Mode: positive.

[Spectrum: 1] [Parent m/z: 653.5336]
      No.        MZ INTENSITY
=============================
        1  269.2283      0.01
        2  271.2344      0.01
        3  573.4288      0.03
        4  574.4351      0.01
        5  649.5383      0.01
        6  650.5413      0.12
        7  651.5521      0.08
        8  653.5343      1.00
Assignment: Reads as inorganic or metal-containing ion. Retention time: 6.7 min.

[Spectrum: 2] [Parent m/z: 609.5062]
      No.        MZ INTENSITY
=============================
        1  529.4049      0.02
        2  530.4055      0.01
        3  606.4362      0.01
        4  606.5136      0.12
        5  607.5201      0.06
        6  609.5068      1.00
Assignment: Reads as inorganic or metal-containing ion. Retention time: 6.8 min.

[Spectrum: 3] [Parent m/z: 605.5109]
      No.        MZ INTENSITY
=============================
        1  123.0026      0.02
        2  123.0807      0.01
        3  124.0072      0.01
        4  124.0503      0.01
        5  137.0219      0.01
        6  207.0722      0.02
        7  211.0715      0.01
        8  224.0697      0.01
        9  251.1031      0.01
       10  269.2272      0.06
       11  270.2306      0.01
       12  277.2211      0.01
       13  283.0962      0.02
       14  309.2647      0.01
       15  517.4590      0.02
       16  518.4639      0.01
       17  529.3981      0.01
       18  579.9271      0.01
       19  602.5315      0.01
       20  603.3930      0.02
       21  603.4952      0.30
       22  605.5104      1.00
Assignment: Tentative formulas, best first: C33H69N2O7+ 0.19. Retention time: 7.1 min.

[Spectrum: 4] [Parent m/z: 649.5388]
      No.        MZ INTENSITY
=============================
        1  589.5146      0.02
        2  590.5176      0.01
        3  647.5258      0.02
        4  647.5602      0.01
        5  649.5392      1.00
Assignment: Reads as inorganic or metal-containing ion. Retention time: 7.5 min.

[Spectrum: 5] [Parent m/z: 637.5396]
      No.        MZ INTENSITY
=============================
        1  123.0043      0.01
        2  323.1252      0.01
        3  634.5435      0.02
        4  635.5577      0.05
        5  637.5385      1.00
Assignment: Reads as inorganic or metal-containing ion. Retention time: 7.7 min.

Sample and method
Sample origin: Pseudo-nitzschia multistriata
Mass spectrometer: impact HD
Material: culture supernatant (exometabolome)
Extract: methanol; C18 solid phase extraction
Title: Pseudo-nitzschia multistriata
Repository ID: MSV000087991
